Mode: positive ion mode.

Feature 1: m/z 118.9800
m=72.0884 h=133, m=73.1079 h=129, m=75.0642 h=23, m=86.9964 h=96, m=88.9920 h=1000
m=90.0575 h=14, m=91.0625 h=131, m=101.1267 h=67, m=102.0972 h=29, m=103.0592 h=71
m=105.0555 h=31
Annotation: Reads as inorganic or metal-containing ion. This scan alone may not settle the call. (p = 0.78). RT 7.9 min.

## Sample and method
Source: Homo sapiens
Mass spectrometer: LTQ Orbitrap Velos (Thermo Scientific)
Study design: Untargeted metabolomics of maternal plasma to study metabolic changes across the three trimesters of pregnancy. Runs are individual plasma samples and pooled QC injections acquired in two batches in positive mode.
Material: maternal plasma
Study: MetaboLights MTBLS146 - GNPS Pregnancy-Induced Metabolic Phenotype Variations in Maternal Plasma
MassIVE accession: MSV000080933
